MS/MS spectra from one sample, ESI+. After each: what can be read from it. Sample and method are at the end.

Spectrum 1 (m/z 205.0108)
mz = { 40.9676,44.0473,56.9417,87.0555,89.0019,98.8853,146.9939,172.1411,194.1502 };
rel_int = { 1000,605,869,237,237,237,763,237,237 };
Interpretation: Fragments with one fitting formula: 44.0473 C2H6N+. No confident formula. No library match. Retention 1799 s. Energy setting: 20.

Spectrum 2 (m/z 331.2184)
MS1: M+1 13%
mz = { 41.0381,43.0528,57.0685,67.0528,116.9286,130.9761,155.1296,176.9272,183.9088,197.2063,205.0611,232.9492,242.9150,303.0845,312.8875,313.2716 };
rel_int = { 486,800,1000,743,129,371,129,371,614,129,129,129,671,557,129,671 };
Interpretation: Fragments with one fitting formula: 57.0685 C4H9+, 43.0528 C3H7+, 41.0381 C3H5+. No confident formula. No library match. Retention 1800 s. Energy setting: 20.

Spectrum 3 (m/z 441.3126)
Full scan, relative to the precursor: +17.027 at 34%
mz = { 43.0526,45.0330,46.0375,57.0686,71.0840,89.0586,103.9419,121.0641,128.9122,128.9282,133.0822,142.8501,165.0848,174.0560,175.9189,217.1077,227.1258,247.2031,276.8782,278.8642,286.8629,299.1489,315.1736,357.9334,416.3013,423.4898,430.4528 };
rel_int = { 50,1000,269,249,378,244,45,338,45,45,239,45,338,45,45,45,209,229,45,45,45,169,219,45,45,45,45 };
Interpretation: Fragments with one fitting formula: 89.0586 C4H9O2+, 71.0840 C5H11+, 57.0686 C4H9+, 45.0330 C2H5O+. Commonly read as 89.0586 (polyethylene glycol unit), though other structures fit. No confident formula. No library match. Retention 1800 s. Energy setting: 20.

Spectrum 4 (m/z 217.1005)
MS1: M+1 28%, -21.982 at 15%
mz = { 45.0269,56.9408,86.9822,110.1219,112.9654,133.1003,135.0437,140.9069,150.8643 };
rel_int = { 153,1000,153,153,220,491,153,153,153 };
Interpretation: Likely inorganic or metal-containing ion. A better scan would help confirm this. Retention 1800 s. Energy setting: 20.

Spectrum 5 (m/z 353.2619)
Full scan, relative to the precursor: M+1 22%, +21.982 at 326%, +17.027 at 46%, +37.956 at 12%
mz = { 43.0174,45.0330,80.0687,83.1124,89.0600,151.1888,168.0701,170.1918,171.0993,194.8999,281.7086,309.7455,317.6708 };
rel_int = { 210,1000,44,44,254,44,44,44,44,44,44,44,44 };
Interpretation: Fragments with one fitting formula: 89.0600 C4H9O2+, 45.0330 C2H5O+, 43.0174 C2H3O+. Commonly read as 89.0600 (polyethylene glycol unit), though other structures fit. No confident formula. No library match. Retention 1800 s. Energy setting: 20.

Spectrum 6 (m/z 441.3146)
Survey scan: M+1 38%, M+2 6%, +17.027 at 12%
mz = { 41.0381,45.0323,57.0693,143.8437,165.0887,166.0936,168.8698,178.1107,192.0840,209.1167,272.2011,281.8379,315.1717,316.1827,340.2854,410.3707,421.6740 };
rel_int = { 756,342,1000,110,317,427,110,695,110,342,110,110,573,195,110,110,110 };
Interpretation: Fragments with one fitting formula: 57.0693 C4H9+, 45.0323 C2H5O+, 41.0381 C3H5+. No confident formula. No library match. Retention 1801 s. Energy setting: 20.

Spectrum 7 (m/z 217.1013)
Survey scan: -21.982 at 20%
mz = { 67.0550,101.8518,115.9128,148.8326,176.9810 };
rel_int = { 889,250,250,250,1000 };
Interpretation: Likely inorganic or metal-containing ion. A better scan would help confirm this. Retention 1801 s. Energy setting: 20.

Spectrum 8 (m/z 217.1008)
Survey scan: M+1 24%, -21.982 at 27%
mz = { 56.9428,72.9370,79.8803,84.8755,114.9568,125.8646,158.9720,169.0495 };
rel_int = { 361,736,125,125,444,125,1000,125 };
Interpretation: Likely inorganic or metal-containing ion. A better scan would help confirm this. Retention 1802 s. Energy setting: 20.

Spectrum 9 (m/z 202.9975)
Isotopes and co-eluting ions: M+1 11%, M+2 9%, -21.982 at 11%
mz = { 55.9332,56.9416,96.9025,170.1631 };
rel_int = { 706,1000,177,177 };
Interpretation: Likely inorganic or metal-containing ion. Retention 1802 s. Energy setting: 20.

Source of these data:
Source: Homo sapiens
Mass spectrometer: Bruker TIMS tof MS
Material: urine
Extract: FASP filtrate
This injection: chromatography: Reversed phase; Bruker Intensity Solo 1.8 C18-2 (2.1 × 100 mm 1.8 μm 90 Å); factor: Metabolite peak Area; sample source: Urine
Dataset: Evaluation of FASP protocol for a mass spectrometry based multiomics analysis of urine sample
